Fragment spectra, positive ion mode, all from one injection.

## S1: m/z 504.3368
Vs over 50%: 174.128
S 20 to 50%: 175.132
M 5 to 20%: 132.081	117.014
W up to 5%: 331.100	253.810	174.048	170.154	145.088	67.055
Low-mass fragments fit 174.128 C12H16N+, 132.081 C9H10N+. No formula scored well. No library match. Retention 5.9 min.

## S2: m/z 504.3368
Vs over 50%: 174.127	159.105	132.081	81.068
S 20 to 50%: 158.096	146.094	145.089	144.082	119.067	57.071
Low-mass fragments fit 144.082 C10H10N+, 132.081 C9H10N+, 57.071 C4H9+. No formula scored well. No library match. Retention 5.9 min.

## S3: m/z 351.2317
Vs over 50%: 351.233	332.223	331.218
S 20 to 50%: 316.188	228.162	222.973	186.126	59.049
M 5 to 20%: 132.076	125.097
Low-mass fragments fit 125.097 C8H13O+, 59.049 C3H7O+. No formula scored well. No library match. Retention 5.9 min.

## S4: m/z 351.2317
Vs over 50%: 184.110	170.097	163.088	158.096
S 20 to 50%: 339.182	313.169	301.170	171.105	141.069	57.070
Low-mass fragments fit 158.096 C11H12N+, 57.070 C4H9+. No formula scored well. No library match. Retention 5.9 min.

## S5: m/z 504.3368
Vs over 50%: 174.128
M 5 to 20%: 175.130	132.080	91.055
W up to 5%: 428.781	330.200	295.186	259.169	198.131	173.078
Low-mass fragments fit 174.128 C12H16N+, 91.055 C7H7+. No formula scored well. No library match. Retention 5.9 min.

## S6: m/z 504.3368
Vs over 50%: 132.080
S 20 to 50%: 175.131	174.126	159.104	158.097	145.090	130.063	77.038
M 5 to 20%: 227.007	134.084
Low-mass fragments fit 158.097 C11H12N+, 132.080 C9H10N+. No formula scored well. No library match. Retention 5.9 min.

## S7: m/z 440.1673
Vs over 50%: 311.038	278.803	267.100 [C13H11N6O+]	184.034	160.040 [C9H6NO2+]	159.080 [C11H11O+]	125.043	89.059	83.011	57.071 [C4H9+]
Tentative composition C20H22N7O5+. A better scan would help confirm this. Estimated probability 0.76. Retention 6.0 min.
Structure candidates for C20H23N7O6 [M+H-H2O]+, most likely first: 0.23 5,10-Methylenetetrahydrofolate, Nc1nc2c(c(=O)[nH]1)N1CN(c3ccc(C(=O)NC(CCC(=O)O)C(=O)O)cc3)CC1CN2; 0.77 other

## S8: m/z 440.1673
Vs over 50%: 183.080 [C11H9N3+•]	159.080 [C11H11O+]	148.076 [C9H10NO+]	142.078 [C11H10+•]	141.070 [C11H9+]	95.049 [C6H7O+]	92.056	91.052	81.033 [C5H5O+]
S 20 to 50%: 143.085
Tentative composition C20H22N7O5+. A better scan would help confirm this. Estimated probability 0.72. Retention 6.0 min.
Structure candidates for C20H23N7O6 [M+H-H2O]+, most likely first: 0.20 5,10-Methylenetetrahydrofolate, Nc1nc2c(c(=O)[nH]1)N1CN(c3ccc(C(=O)NC(CCC(=O)O)C(=O)O)cc3)CC1CN2; 0.80 other

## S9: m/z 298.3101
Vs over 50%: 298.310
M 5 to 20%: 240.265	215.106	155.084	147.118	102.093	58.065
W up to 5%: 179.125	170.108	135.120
Tentative composition C19H40NO+. Retention 6.0 min.

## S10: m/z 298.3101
Vs over 50%: 58.065 [C3H8N+]
S 20 to 50%: 155.083	84.080 [C5H10N+]	79.054 [C6H7+]	57.071
M 5 to 20%: 172.118	146.100	91.054	80.056	67.054 [C5H7+]
Tentative composition C19H40NO+. Estimated probability 0.85. Retention 6.0 min.
Structure candidates for C19H39NO [M+H]+, most likely first: 0.22 Tridemorph, CCCCCCCCCCCCCN1CC(C)OC(C)C1; 0.78 other

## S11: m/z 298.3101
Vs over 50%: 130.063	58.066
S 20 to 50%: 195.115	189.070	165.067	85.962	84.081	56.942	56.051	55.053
Tentative composition C19H40NO+. Much of the strong signal is not assigned to this ion. Retention 6.0 min.

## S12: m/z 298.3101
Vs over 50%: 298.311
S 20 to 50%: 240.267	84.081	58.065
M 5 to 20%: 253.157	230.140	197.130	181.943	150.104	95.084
Tentative composition C19H40NO+. Retention 6.0 min.

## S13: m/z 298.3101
Vs over 50%: 58.065 [C3H8N+]	56.049 [C3H6N+]
S 20 to 50%: 160.112	155.084	132.059	106.065	94.065
M 5 to 20%: 279.096	55.055 [C4H7+]
W up to 5%: 84.080 [C5H10N+]
Tentative composition C19H40NO+. Estimated probability 0.78. Retention 6.0 min.
Structure candidates for C19H39NO [M+H]+, most likely first: 0.29 Tridemorph, CCCCCCCCCCCCCN1CC(C)OC(C)C1; 0.71 other

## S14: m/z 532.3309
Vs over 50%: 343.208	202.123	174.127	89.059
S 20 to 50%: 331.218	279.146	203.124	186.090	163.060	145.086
Tentative composition C23H50NO12+. The call may need more than this one scan. Retention 6.0 min.

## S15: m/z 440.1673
Vs over 50%: 440.168 [C20H22N7O5+ (precursor)]
M 5 to 20%: 410.157 [C19H20N7O4+ (loss of CH2O)]	312.126 [C19H14N5+]	290.099	199.110 [C12H13N3+•]	192.024	191.050	177.112	176.063 [C14H8+•]	89.059
Tentative composition C20H22N7O5+. A better scan would help confirm this. Estimated probability 0.71. Retention 6.0 min.
Structure candidates for C20H23N7O6 [M+H-H2O]+, most likely first: 0.20 5,10-Methylenetetrahydrofolate, Nc1nc2c(c(=O)[nH]1)N1CN(c3ccc(C(=O)NC(CCC(=O)O)C(=O)O)cc3)CC1CN2; 0.80 other

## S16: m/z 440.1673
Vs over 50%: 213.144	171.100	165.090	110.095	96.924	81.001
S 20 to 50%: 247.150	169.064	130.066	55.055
Tentative composition C20H22N7O5+. A better scan would help confirm this. Retention 6.0 min.

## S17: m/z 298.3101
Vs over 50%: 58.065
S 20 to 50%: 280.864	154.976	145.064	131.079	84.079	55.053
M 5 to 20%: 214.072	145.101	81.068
Tentative composition C19H40NO+. Retention 6.0 min.

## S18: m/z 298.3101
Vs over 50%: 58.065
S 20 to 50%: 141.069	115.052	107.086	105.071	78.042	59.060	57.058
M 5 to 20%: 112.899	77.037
Tentative composition C19H40NO+. Retention 6.0 min.

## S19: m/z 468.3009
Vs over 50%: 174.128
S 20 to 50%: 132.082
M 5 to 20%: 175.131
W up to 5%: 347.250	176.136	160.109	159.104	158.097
Low-mass fragments fit 174.128 C12H16N+, 132.082 C9H10N+. No formula scored well. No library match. Retention 6.0 min.

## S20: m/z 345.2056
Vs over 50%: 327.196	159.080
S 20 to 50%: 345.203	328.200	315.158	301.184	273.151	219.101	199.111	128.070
The ion is C21H29O4+. Retention 6.1 min.

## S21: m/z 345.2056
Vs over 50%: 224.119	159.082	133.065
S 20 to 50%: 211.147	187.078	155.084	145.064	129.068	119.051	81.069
The ion is C21H29O4+. Retention 6.1 min.

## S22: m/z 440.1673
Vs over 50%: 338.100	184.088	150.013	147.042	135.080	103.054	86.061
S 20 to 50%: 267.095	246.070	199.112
Low-mass fragments fit 86.061 C4H8NO+. No formula scored well. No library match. Retention 6.1 min.

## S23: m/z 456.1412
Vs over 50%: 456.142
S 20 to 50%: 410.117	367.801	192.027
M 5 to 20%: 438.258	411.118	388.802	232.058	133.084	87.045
Low-mass fragments fit 87.045 C4H7O2+. No formula scored well. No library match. Retention 6.1 min.

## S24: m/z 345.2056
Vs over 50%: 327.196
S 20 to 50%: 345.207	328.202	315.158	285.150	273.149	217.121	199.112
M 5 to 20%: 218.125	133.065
The ion is C21H29O4+. Retention 6.1 min.

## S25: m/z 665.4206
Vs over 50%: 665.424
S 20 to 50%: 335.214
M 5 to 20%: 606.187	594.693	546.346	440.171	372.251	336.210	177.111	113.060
Low-mass fragments fit 113.060 C6H9O2+. No formula scored well. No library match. Retention 6.1 min.

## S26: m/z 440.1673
Vs over 50%: 159.079 [C9H12NaO+]	156.094 [C12H12+•]
S 20 to 50%: 202.048 [C9H9NNaO3+]	184.086 [C11H13NaO+•]	178.078 [C14H10+•]	156.888	142.079 [C11H10+•]	81.018 [CH5O4+]	72.044 [C3H6NO+]	57.070 [C4H9+]
Tentative composition C22H27NNaO7+. A better scan would help confirm this. Estimated probability 0.68. Retention 6.1 min.

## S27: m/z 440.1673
Vs over 50%: 305.059	165.071 [C13H9+]	158.097 [C11H12N+]	128.061 [C10H8+•]	105.070 [C8H9+]	98.097 [C6H12N+]	90.999	67.004
S 20 to 50%: 160.084	91.054 [C7H7+]
Tentative composition C22H27NNaO7+. A better scan would help confirm this. Estimated probability 0.74. Retention 6.1 min.

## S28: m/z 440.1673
Vs over 50%: 440.168 [C22H27NNaO7+ (precursor)]
M 5 to 20%: 339.142	338.137 [C18H21NNaO4+]	290.101 [C13H17NNaO5+]	202.047 [C8H10O6+•]
W up to 5%: 405.132	355.137	354.130	321.110 [C18H18NaO4+]	311.125 [C17H20NaO4+]
Tentative composition C22H27NNaO7+. A better scan would help confirm this. Estimated probability 0.70. Retention 6.1 min.

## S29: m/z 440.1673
Vs over 50%: 280.099	203.044 [C7H9NO6+•]	201.049	184.110 [C11H15NNa+]	181.101 [C14H13+]	171.114	131.087	129.070 [C10H9+]
S 20 to 50%: 204.059	127.053
Tentative composition C22H27NNaO7+. A better scan would help confirm this. Estimated probability 0.74. Retention 6.1 min.

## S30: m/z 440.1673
Vs over 50%: 205.822	169.062 [C10H10NaO+]	159.081 [C11H11O+]	158.074 [C11H10O+•]	145.102 [C11H13+]	91.055 [C7H7+]
S 20 to 50%: 343.823	214.030	166.076	129.070 [C10H9+]
Tentative composition C22H27NNaO7+. A better scan would help confirm this. Estimated probability 0.74. Retention 6.1 min.

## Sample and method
Source: Tolypocladium inflatum
Acquired on: 6545 Q-TOF LC/MS
Preparation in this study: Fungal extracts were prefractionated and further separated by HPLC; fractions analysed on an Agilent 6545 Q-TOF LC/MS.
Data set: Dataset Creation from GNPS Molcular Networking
